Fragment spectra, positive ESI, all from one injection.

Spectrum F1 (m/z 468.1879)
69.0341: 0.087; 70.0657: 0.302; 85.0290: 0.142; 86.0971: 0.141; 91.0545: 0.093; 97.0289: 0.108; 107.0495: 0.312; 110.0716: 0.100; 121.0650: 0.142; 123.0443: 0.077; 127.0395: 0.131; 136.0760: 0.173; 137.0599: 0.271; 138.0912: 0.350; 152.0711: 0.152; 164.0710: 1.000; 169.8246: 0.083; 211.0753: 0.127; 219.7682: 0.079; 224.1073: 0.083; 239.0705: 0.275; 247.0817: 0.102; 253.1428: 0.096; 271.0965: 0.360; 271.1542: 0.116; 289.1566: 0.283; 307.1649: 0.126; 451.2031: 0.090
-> Best ion formula, uncertain: C22H30NO10+. (p = 0.59). Elutes at 8.2 min.
Peak formulas, by exact mass: 69.0341: C4H5O+; 85.0290: C4H5O2+; 91.0545: C7H7+; 97.0289: C5H5O2+; 107.0495: C7H7O+; 121.0650: C8H9O+; 123.0443: C7H7O2+; 127.0395: C6H7O3+; 137.0599: C8H9O2+; 152.0711: C8H10NO2+; 164.0710: C9H10NO2+; 224.1073: C15H14NO+; 239.0705: C15H11O3+; 247.0817: C10H15O7+

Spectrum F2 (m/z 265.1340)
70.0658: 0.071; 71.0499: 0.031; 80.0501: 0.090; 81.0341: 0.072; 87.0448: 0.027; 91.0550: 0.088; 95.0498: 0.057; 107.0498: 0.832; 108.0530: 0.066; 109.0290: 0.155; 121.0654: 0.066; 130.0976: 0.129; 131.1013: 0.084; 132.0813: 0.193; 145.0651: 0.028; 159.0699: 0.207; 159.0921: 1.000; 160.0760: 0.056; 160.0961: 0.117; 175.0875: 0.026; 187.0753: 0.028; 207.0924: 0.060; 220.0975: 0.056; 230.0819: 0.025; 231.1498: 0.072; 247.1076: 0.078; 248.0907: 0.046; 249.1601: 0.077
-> Best ion formula, uncertain: C17H17N2O+. (p = 0.77). Elutes at 8.1 min.
Peak formulas, by exact mass: 70.0658: C4H8N+ (loss of C13H9NO); 80.0501: C5H6N+ (loss of C12H11NO); 81.0341: C5H5O+ (loss of C12H12N2); 91.0550: C7H7+ (loss of C10H10N2O); 95.0498: C6H7O+ (loss of C11H10N2); 107.0498: C7H7O+ (loss of C10H10N2); 121.0654: C8H9O+ (loss of C9H8N2); 132.0813: C9H10N+ (loss of C8H7NO); 159.0921: C10H11N2+ (loss of C7H6O); 207.0924: C14H11N2+ (loss of C3H6O)

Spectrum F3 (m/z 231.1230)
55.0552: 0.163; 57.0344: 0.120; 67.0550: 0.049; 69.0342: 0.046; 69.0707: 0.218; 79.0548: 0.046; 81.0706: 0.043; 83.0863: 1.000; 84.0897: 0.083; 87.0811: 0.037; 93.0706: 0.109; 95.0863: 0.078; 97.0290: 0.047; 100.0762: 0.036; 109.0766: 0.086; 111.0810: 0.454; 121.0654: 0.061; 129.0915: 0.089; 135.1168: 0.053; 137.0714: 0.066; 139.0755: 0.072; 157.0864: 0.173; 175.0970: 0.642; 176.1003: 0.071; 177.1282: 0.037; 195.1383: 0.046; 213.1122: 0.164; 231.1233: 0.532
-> C11H19O5+; most likely C11H18O5 as [M+H]+. No structure assigned. (p = 0.84). Elutes at 8.2 min.
Peak formulas, by exact mass: 55.0552: C4H7+ (loss of C7H12O5); 57.0344: C3H5O+ (loss of C8H14O4); 67.0550: C5H7+ (loss of C6H12O5); 69.0342: C4H5O+ (loss of C7H14O4); 69.0707: C5H9+ (loss of C6H10O5); 79.0548: C6H7+ (loss of C5H12O5); 81.0706: C6H9+ (loss of C5H10O5); 83.0863: C6H11+ (loss of C5H8O5); 93.0706: C7H9+ (loss of C4H10O5); 95.0863: C7H11+ (loss of C4H8O5); 97.0290: C5H5O2+ (loss of C6H14O3); 111.0810: C7H11O+ (loss of C4H8O4); 121.0654: C8H9O+ (loss of C3H10O4); 129.0915: C7H13O2+ (loss of C4H6O3); 135.1168: C10H15+ (loss of CH4O5); 139.0755: C8H11O2+ (loss of C3H8O3); 157.0864: C8H13O3+ (loss of C3H6O2); 175.0970: C8H15O4+ (loss of C3H4O); 213.1122: C11H17O4+ (loss of H2O); 231.1233: C11H19O5+ (precursor)
Candidates for C11H18O5 [M+H]+, with the chance of each: 8-(oxiran-2-ylmethoxy)-8-oxooctanoic acid, O=C(O)CCCCCCC(=O)OCC1CO1 (0.29); other (0.71)

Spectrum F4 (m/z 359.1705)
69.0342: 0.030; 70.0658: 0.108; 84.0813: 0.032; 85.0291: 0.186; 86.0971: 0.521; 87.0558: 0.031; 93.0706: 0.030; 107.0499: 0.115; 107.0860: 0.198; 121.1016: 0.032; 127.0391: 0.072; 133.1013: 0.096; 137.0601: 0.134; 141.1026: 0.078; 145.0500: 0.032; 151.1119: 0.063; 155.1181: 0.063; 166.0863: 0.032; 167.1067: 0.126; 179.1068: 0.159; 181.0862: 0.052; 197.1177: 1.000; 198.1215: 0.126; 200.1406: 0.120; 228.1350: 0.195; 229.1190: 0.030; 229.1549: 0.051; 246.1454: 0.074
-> Losses from the precursor: C6H10O5 to 197.1177, C6H12O6 to 179.1068. Low-mass fragments fit 141.1026 C7H13N2O+, 127.0391 C6H7O3+, 107.0860 C8H11+, 107.0499 C7H7O+, 86.0971 C5H12N+, 85.0291 C4H5O2+, 70.0658 C4H8N+. Often a marker: 86.0971 (leucine or isoleucine immonium); isomers are possible. Elutes at 8.2 min.

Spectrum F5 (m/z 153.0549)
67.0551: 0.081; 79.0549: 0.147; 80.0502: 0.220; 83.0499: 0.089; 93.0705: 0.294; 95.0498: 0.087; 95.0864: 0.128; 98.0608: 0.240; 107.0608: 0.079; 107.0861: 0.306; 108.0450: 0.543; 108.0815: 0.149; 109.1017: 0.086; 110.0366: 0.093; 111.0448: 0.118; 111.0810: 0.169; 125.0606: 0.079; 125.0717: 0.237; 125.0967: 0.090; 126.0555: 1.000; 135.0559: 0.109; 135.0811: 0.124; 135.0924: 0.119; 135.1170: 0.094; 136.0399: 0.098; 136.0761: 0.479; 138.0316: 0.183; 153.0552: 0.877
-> C8H9O3+; most likely C8H8O3 as [M+H]+. No structure assigned. Much of the strong signal is not assigned to this ion. Elutes at 8.2 min.

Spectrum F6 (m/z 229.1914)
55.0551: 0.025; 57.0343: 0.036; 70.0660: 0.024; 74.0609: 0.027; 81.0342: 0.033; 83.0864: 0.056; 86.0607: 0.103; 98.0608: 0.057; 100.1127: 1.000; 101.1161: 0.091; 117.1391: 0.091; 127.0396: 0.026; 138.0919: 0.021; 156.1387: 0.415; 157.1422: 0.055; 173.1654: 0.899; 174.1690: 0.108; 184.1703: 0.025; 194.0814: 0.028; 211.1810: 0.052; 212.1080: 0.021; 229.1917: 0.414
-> [M+H]+ of C12H24N2O2, probably N-[6-(propanoylamino)hexyl]propanamide, CCC(=O)NCCCCCCNC(=O)CC. (p = 0.72). Elutes at 8.1 min.
Peak formulas, by exact mass: 83.0864: C6H11+ (loss of C6H14N2O2); 86.0607: C4H8NO+ (loss of C8H17NO); 98.0608: C5H8NO+ (loss of C7H17NO); 100.1127: C6H14N+ (loss of C6H11NO2); 117.1391: C6H17N2+ (loss of C6H8O2); 156.1387: C9H18NO+ (loss of C3H7NO); 173.1654: C9H21N2O+ (loss of C3H4O); 211.1810: C12H23N2O+ (loss of H2O); 229.1917: C12H25N2O2+ (precursor)
Candidates for C12H24N2O2 [M+H]+, with the chance of each: N-[6-(propanoylamino)hexyl]propanamide, CCC(=O)NCCCCCCNC(=O)CC (0.72); other (0.28)

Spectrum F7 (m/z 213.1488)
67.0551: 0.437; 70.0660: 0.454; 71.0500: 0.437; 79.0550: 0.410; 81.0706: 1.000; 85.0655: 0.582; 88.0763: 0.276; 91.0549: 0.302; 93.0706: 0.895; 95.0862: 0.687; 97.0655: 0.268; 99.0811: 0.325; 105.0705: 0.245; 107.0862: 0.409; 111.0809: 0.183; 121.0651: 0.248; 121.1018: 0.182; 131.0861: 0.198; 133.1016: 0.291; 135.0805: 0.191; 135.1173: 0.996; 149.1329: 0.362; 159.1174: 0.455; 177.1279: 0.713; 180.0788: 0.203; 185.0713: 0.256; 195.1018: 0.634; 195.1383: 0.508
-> Losses from the precursor: H2O to 195.1383, 2 H2O to 177.1279, 3 H2O to 159.1174, CH2O2 + H2O to 149.1329. Low-mass fragments fit 149.1329 C11H17+, 135.1173 C10H15+, 121.1018 C9H13+, 111.0809 C7H11O+, 107.0862 C8H11+, 99.0811 C6H11O+, 97.0655 C6H9O+, 95.0862 C7H11+, 93.0706 C7H9+, 85.0655 C5H9O+, 81.0706 C6H9+, 79.0550 C6H7+. Elutes at 8.1 min.

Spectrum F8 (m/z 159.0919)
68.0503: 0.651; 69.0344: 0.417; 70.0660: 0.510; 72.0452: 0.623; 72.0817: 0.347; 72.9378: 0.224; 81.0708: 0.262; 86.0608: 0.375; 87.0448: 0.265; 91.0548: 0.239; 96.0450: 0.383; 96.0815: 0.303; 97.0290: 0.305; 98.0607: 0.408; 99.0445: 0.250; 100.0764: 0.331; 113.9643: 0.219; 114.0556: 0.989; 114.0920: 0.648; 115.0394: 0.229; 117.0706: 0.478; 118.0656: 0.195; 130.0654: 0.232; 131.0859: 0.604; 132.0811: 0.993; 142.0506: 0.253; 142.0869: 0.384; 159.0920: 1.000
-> Best ion formula, uncertain: C10H11N2+. Much of the strong signal is not assigned to this ion. Elutes at 8.1 min.

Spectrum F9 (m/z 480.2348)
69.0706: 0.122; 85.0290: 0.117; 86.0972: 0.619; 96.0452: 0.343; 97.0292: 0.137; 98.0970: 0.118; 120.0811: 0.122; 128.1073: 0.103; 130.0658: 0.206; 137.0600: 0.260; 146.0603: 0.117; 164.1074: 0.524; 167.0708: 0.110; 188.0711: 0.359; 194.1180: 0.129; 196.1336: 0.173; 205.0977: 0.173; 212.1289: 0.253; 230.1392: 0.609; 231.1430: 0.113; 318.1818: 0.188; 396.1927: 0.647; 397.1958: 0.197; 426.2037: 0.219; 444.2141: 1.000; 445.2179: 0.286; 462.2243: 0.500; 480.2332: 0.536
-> Losses from the precursor: 2 H2O to 444.2141, 3 H2O to 426.2037, C6H10O5 to 318.1818. Low-mass fragments fit 164.1074 C10H14NO+, 146.0603 C9H8NO+, 130.0658 C9H8N+, 128.1073 C7H14NO+, 120.0811 C8H10N+, 98.0970 C6H12N+, 97.0292 C5H5O2+, 96.0452 C5H6NO+, 86.0972 C5H12N+, 85.0290 C4H5O2+, 69.0706 C5H9+. Often a marker: 130.0658 (indole methylene), 86.0972 (leucine or isoleucine immonium); isomers are possible. Elutes at 8.2 min.

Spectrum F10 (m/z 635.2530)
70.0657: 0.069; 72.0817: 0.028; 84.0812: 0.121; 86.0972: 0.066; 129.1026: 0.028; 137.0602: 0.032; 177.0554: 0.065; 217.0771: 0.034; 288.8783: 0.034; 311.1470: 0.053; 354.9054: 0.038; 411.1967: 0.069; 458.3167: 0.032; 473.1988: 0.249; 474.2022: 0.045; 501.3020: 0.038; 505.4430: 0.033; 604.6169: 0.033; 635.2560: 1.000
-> Losses from the precursor: C12H20O10 to 311.1470. Low-mass fragments fit 129.1026 C6H13N2O+, 86.0972 C5H12N+, 84.0812 C5H10N+, 70.0657 C4H8N+. Often a marker: 86.0972 (leucine or isoleucine immonium), 84.0812 (lysine or pipecolate immonium), 70.0657 (proline immonium); isomers are possible. Elutes at 8.2 min.

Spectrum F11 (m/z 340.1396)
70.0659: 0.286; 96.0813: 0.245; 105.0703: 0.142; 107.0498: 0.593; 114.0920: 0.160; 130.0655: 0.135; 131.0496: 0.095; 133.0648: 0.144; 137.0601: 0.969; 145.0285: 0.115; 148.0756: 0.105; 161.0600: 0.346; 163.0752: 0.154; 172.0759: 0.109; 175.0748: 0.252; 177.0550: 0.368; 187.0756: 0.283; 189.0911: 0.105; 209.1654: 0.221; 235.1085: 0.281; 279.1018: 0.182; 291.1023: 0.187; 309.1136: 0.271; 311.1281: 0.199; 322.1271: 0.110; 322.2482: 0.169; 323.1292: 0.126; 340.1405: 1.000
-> Best ion formula, uncertain: C16H22NO7+. (p = 0.65). Elutes at 8.1 min.
Peak formulas, by exact mass: 70.0659: C4H8N+; 96.0813: C6H10N+; 105.0703: C8H9+; 107.0498: C7H7O+; 114.0920: C6H12NO+; 130.0655: C9H8N+; 131.0496: C9H7O+; 133.0648: C9H9O+; 137.0601: C8H9O2+; 145.0285: C9H5O2+ (loss of C7H17NO5); 148.0756: C9H10NO+ (loss of C7H12O6); 161.0600: C10H9O2+ (loss of C6H13NO5); 163.0752: C10H11O2+ (loss of C6H11NO5); 172.0759: C11H10NO+ (loss of C5H12O6); 177.0550: C10H9O3+ (loss of C6H13NO4); 187.0756: C12H11O2+ (loss of C4H11NO5); 189.0911: C12H13O2+ (loss of C4H9NO5); 340.1405: C16H22NO7+ (precursor)

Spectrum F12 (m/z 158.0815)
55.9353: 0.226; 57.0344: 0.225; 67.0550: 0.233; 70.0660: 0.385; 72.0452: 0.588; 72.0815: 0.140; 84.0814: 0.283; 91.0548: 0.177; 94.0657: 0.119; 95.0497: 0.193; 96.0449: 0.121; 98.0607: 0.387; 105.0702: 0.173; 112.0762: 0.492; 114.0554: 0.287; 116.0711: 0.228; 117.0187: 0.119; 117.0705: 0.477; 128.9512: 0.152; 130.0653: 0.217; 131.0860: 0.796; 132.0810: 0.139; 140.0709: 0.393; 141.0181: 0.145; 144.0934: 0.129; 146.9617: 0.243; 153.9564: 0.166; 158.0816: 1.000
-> C7H12NO3+; most likely C7H11NO3 as [M+H]+. No structure assigned. (p = 0.74). Elutes at 8.2 min.
Peak formulas, by exact mass: 57.0344: C3H5O+ (loss of C4H7NO2); 67.0550: C5H7+ (loss of C2H5NO3); 70.0660: C4H8N+ (loss of C3H4O3); 72.0452: C3H6NO+ (loss of C4H6O2); 72.0815: C4H10N+ (loss of C3H2O3); 84.0814: C5H10N+ (loss of C2H2O3); 94.0657: C6H8N+ (loss of CH2O2 + H2O); 95.0497: C6H7O+ (loss of CH5NO2); 96.0449: C5H6NO+ (loss of C2H6O2); 98.0607: C5H8NO+ (loss of C2H4O2); 112.0762: C6H10NO+ (loss of CH2O2); 114.0554: C5H8NO2+ (loss of C2H4O); 116.0711: C5H10NO2+ (loss of C2H2O); 140.0709: C7H10NO2+ (loss of H2O); 158.0816: C7H12NO3+ (precursor)

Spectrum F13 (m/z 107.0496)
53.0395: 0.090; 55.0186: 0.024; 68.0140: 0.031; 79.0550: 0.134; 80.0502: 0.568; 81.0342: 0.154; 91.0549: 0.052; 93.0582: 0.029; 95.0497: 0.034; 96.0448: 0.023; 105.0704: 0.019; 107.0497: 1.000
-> Composition C7H7O+; not identified further. May be an in-source fragment. Elutes at 8.1 min.

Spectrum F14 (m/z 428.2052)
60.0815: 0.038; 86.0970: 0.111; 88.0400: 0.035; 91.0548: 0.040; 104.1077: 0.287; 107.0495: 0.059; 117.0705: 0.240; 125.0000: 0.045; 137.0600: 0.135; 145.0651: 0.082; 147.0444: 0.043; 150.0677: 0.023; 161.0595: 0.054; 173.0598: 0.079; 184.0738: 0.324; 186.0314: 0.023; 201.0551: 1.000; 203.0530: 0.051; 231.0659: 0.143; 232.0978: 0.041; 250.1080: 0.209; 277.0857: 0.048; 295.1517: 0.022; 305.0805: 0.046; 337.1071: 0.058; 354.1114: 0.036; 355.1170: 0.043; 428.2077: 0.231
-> Low-mass fragments fit 145.0651 C10H9O+, 117.0705 C9H9+, 107.0495 C7H7O+, 104.1077 C5H14NO+, 86.0970 C5H12N+. Often a marker: 104.1077 (choline); isomers are possible. Elutes at 8.1 min.

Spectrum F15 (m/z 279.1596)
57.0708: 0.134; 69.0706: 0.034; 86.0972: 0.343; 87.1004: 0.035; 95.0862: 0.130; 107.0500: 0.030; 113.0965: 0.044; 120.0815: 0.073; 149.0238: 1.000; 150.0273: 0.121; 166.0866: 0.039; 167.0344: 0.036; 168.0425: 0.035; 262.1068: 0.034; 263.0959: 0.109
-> Low-mass fragments fit 120.0815 C8H10N+, 95.0862 C7H11+, 86.0972 C5H12N+. Often a marker: 86.0972 (leucine or isoleucine immonium); isomers are possible. Elutes at 8.2 min.

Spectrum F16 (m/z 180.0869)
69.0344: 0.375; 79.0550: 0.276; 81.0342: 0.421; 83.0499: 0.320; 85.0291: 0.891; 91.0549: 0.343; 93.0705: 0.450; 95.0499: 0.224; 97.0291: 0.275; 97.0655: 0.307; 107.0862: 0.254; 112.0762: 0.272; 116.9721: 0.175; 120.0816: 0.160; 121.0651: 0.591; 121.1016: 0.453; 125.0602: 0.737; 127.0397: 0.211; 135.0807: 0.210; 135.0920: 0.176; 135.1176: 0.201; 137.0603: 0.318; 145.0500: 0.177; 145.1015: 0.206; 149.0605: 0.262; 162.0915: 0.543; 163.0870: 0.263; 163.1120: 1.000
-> Best ion formula, uncertain: C6H14NO5+. Much of the strong signal is not assigned to this ion. Elutes at 8.2 min.

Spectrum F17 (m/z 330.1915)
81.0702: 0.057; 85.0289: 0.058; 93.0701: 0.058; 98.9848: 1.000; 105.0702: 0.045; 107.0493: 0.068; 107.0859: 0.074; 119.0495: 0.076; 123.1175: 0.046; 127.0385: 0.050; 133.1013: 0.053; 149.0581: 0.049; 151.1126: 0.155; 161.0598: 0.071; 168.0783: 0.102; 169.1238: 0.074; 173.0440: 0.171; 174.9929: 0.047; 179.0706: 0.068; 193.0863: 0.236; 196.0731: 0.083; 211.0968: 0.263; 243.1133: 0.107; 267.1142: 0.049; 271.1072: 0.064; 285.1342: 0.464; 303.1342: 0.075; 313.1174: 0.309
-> Best ion formula, uncertain: C16H28NO6+. Much of the strong signal is not assigned to this ion. Elutes at 8.2 min.

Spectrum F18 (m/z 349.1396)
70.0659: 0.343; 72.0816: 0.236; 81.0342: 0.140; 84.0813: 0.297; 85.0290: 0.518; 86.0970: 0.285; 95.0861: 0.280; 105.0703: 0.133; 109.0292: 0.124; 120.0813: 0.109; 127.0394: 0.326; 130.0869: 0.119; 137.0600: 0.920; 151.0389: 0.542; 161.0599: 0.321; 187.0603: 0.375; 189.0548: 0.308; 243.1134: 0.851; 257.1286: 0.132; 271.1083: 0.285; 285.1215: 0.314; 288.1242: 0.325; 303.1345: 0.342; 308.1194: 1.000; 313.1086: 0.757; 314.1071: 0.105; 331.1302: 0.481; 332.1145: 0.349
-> Losses from the precursor: NH3 to 332.1145, H2O to 331.1302, CH2O2 to 303.1345. Low-mass fragments fit 130.0869 C6H12NO2+, 127.0394 C6H7O3+, 120.0813 C8H10N+, 109.0292 C6H5O2+, 105.0703 C8H9+, 95.0861 C7H11+, 86.0970 C5H12N+, 85.0290 C4H5O2+, 84.0813 C5H10N+, 81.0342 C5H5O+, 72.0816 C4H10N+. Often a marker: 86.0970 (leucine or isoleucine immonium), 84.0813 (lysine or pipecolate immonium); isomers are possible. Elutes at 8.2 min.

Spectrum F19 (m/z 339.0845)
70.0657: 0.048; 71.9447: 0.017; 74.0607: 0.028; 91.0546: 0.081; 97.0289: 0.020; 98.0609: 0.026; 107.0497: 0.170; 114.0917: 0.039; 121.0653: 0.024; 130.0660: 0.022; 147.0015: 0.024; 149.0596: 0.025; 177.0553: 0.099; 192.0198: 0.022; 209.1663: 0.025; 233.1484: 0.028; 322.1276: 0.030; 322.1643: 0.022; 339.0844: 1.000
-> Low-mass fragments fit 130.0660 C9H8N+, 121.0653 C8H9O+, 114.0917 C6H12NO+, 107.0497 C7H7O+, 98.0609 C5H8NO+, 97.0289 C5H5O2+, 91.0546 C7H7+, 74.0607 C3H8NO+, 70.0657 C4H8N+. Often a marker: 91.0546 (benzyl or tropylium), 70.0657 (proline immonium); isomers are possible. Elutes at 8.2 min.

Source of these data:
Organism: Cyrtopodium glutiniferum
Mass spectrometer: Q Exactive Plus
Preparation in this study: Orchid extracts analysed on a Q Exactive Plus mass spectrometer.
Project: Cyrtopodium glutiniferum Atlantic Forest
